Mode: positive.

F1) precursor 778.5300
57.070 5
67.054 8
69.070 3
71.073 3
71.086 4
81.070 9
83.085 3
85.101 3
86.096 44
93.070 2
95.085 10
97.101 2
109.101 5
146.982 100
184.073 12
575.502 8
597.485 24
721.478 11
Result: Likely formula C42H78NO8P ([M+Na]+, ion C42H78NNaO8P+). Likely class: Glycerophospholipids. A better scan would help confirm this. Retention 7.4 min.
Annotated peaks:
57.070: C4H9+
67.054: C5H7+
71.086: C5H11+
81.070: C6H9+
86.096: C5H12N+
95.085: C7H11+
109.101: C8H13+
146.982: C2H5NaO4P+
721.478: C39H71NaO8P+ loss of C3H7N

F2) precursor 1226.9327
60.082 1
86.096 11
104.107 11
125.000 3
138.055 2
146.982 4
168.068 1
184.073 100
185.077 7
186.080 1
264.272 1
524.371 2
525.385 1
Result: Fragments with one fitting formula: 104.107 C5H14NO+, 86.096 C5H12N+. Retention 5.4 min.

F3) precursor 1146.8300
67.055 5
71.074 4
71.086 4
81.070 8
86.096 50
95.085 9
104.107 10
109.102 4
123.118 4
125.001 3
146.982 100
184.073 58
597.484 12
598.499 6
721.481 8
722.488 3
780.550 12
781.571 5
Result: Fragments with one fitting formula: 104.107 C5H14NO+, 95.085 C7H11+, 86.096 C5H12N+, 81.070 C6H9+. Retention 5.4 min.

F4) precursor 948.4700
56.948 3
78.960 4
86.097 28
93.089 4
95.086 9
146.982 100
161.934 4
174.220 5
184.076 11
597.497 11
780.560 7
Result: Fragments with one fitting formula: 95.086 C7H11+, 86.097 C5H12N+. Retention 6.2 min.

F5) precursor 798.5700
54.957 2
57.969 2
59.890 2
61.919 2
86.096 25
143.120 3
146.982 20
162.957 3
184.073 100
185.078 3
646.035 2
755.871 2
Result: Best ion formula, uncertain: C44H81NO9P+. Another ion of the same compound would help confirm this. Retention 7.4 min.
Annotated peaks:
86.096: C5H12N+
184.073: C5H15NO4P+

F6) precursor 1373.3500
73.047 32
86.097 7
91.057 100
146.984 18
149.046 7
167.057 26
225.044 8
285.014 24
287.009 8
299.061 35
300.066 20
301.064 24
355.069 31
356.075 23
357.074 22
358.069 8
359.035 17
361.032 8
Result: Fragments with one fitting formula: 86.097 C5H12N+. Retention 7.3 min.

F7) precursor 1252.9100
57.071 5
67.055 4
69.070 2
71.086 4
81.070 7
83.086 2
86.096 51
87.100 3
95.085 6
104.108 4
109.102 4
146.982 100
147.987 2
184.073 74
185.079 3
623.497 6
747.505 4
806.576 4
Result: Fragments with one fitting formula: 95.085 C7H11+, 86.096 C5H12N+, 81.070 C6H9+, 57.071 C4H9+. Retention 5.6 min.

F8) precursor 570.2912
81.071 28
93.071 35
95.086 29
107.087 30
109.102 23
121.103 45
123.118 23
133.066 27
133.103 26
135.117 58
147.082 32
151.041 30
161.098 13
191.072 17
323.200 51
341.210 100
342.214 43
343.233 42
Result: Best ion formula, uncertain: C28H44NO11+. Another ion of the same compound would help confirm this. Retention 4.0 min.
Annotated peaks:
81.071: C6H9+
93.071: C7H9+
95.086: C7H11+
135.117: C10H15+
341.210: C22H29O3+

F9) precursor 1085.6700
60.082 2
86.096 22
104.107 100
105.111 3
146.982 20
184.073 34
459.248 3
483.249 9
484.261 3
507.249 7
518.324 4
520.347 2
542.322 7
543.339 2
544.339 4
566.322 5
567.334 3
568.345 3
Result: Fragments with one fitting formula: 104.107 C5H14NO+, 86.096 C5H12N+. Possible markers: 104.107 (choline). Retention 5.1 min.

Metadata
Source: Homo sapiens
Instrument: Q Exactive
Preparation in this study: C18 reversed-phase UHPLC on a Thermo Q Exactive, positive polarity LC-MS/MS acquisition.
Method: C18 RP-UHPLC, positive mode, Q Exactive
Material: blood plasma
Study: ONR HumanStudy
